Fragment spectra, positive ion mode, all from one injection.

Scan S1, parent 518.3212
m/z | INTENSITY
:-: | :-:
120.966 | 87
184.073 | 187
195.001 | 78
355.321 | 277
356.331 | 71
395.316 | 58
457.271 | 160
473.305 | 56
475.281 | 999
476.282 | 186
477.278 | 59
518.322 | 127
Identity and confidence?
Tentatively the lipid LPE 19:0 (C24H50NO7P, [M+Na]+). RT = 7.9 min.
Peak formulas, by exact mass: 355.321 C22H43O3+ | 457.271 C22H43NaO6P+ | 475.281 C22H45NaO7P+ | 518.322 C24H50NNaO7P+ (precursor)

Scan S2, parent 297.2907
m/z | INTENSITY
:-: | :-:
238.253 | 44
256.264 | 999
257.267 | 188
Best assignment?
Tentative composition C18H37N2O+. Another ion of the same compound would help confirm this. RT = 9.3 min.
Peak formulas, by exact mass: 238.253 C16H32N+ | 256.264 C16H34NO+

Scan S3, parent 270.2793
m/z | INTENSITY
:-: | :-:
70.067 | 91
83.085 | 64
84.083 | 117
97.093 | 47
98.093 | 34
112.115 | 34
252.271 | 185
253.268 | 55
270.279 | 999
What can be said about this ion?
Composition C17H36NO+; not identified further. A better scan would help confirm this. RT = 9.5 min

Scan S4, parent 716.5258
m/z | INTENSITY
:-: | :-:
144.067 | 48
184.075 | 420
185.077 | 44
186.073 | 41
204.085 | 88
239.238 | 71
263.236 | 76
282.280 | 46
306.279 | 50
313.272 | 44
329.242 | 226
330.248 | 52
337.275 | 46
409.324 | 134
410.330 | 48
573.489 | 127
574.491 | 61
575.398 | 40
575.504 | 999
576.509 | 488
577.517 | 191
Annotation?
Composition C39H75NO8P+; not identified further. A better scan would help confirm this. RT = 9.5 min

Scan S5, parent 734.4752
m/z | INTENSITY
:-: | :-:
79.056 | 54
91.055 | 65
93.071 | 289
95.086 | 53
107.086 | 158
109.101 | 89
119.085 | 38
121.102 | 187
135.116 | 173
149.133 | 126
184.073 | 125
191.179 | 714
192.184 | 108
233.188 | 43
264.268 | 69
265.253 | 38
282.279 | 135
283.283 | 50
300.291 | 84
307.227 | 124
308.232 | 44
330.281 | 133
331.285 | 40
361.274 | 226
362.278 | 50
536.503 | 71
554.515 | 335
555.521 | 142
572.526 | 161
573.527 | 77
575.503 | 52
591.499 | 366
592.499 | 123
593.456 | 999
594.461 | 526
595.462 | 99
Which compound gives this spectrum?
Tentative composition C41H69NO8P+. RT = 9.9 min.
Peak formulas, by exact mass: 91.055 C7H7+ | 93.071 C7H9+ | 95.086 C7H11+ | 107.086 C8H11+ | 109.101 C8H13+ | 121.102 C9H13+ | 135.116 C10H15+ | 149.133 C11H17+ | 184.073 C5H15NO4P+ | 191.179 C14H23+ | 264.268 C18H34N+ | 282.279 C18H36NO+ | 300.291 C18H38NO2+ | 307.227 C19H31O3+ | 330.281 C22H36NO+ | 361.274 C23H37O3+ | 575.503 C37H67O4+ | 591.499 C37H67O5+

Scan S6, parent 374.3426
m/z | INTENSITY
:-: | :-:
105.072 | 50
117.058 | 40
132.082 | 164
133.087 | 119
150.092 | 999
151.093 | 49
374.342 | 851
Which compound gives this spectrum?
Tentative composition C25H44NO+. RT = 10.0 min.
Peak formulas, by exact mass: 132.082 C9H10N+ | 150.092 C9H12NO+ | 374.342 C25H44NO+ (precursor)

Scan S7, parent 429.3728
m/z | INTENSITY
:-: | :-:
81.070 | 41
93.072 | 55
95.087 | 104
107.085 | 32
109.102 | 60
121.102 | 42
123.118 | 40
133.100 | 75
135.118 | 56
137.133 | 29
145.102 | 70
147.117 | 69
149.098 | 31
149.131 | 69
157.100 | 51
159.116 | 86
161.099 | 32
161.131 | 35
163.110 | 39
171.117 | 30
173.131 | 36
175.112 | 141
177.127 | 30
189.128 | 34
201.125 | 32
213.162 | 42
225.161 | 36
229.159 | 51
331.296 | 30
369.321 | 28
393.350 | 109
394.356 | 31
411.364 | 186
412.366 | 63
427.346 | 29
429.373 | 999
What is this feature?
Composition C29H49O2+; not identified further. A better scan would help confirm this. RT = 10.0 min

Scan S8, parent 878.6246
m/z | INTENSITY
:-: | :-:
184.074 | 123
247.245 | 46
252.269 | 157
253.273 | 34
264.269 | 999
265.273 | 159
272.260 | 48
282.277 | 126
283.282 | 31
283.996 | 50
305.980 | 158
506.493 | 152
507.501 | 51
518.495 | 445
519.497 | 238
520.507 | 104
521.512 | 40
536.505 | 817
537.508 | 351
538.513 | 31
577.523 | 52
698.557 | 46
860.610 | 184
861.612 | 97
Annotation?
Tentatively the lipid Hex2Cer 34:1;O3 (C46H87NO14, [M+H]+). RT = 10.0 min.
Peak formulas, by exact mass: 184.074 C9H12O4+• | 252.269 C17H34N+ | 264.269 C18H34N+ | 506.493 C33H64NO2+ | 518.495 C34H64NO2+ | 536.505 C34H66NO3+ | 698.557 C40H76NO8+ | 860.610 C46H86NO13+

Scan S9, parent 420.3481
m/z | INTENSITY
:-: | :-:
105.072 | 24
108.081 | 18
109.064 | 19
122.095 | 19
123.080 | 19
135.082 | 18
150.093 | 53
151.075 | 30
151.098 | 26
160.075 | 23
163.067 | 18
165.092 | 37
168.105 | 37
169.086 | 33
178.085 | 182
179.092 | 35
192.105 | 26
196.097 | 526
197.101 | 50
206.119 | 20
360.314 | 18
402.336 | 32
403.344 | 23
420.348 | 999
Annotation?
Small ions: 165.092 C10H13O2+, 151.098 C7H11N4+. RT = 10.0 min

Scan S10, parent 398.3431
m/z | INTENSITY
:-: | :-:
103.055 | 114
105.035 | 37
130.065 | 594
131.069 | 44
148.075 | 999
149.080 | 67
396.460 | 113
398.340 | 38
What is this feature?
Candidate ion formulas, none certain: C27H44NO+ 0.72. If right, neutral C27H43NO, [M+H]+. If C27H44NO+: fragment formulas: 148.075 C9H10NO+, 130.065 C9H8N+, 103.055 C8H7+. RT = 10.1 min

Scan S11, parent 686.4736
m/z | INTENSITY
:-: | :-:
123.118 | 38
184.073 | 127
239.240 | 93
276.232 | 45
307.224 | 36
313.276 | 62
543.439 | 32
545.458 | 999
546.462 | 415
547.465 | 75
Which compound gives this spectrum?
Tentative composition C37H69NO8P+. RT = 10.2 min.
Peak formulas, by exact mass: 184.073 C5H15NO4P+ | 276.232 C18H30NO+ | 545.458 C35H61O4+

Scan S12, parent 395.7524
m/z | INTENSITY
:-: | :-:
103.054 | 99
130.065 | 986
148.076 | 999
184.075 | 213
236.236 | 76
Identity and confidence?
Small ions: 130.065 C9H8N+, 103.054 C8H7+. Often a marker: 130.065 (indole methylene); isomers are possible. RT = 10.3 min

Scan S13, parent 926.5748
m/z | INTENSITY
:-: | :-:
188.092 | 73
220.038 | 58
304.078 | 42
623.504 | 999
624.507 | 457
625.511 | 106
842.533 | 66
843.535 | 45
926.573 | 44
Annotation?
[M+H]+ of C49H84NO13P; a weak lead is CCC=CCC=CCC=CCC=CCC=CCC=CCCC(=O)OC(COC(=O)CCCCCCCCCCCCCCC)COP(=O)(O)OCCNCC1(O)OCC(O)C(O)C1O or something close to it. RT = 10.4 min.
Peak formulas, by exact mass: 188.092 C8H14NO4+ | 220.038 C7H11NO5P+ | 842.533 C48H77NO9P+ | 926.573 C49H85NO13P+ (precursor)
Candidates for C49H84NO13P [M+H]+, with the chance of each: CCC=CCC=CCC=CCC=CCC=CCC=CCCC(=O)OC(COC(=O)CCCCCCCCCCCCCCC)COP(=O)(O)OCCNCC1(O)OCC(O)C(O)C1O 0.57 | something else 0.43

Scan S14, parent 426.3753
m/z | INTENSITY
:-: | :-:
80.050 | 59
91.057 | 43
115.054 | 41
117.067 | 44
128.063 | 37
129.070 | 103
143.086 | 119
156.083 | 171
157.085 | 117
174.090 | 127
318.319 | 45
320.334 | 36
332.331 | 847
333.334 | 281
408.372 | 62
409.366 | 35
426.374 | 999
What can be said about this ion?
Small ions: 143.086 C11H11+, 129.070 C10H9+, 80.050 C5H6N+. RT = 10.4 min

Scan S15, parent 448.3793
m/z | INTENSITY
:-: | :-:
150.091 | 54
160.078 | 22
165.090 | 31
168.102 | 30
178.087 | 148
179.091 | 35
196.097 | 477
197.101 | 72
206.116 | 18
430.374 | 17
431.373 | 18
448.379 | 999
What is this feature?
Candidate ion formulas, none certain: C28H50NO3+ 0.85. If right, neutral C28H49NO3, [M+H]+. If C28H50NO3+: fragments: 196.097 C10H14NO3+, 178.087 C10H12NO2+, 168.102 C9H14NO2+, 150.091 C9H12NO+. RT = 10.6 min

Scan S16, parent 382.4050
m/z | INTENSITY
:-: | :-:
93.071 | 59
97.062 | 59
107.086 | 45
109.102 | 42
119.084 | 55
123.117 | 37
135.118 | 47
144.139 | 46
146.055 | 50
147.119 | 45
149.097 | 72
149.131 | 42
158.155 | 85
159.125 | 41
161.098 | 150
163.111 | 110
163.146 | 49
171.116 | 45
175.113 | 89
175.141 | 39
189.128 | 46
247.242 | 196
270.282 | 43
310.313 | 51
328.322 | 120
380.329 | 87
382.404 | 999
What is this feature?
Small ions: 158.155 C9H20NO+, 144.139 C8H18NO+, 123.117 C9H15+, 107.086 C8H11+. RT = 10.6 min

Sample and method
Source given for the study: food metagenome
Instrument: maXis
Preparation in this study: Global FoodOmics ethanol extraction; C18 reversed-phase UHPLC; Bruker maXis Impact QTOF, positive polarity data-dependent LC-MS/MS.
Study design: Untargeted LC-MS/MS foodomics survey of many different foods (plants, meats, fish, teas, nuts) extracted with ethanol. Each sample is a different food item, so the design is a catalogue of food types rather than an intervention.
Food type: Egg_yolk_only_raw
Extract: ethanol
Setting: food
Method: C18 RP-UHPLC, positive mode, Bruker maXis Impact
Material: egg yolk, soft boiled, runny
Study: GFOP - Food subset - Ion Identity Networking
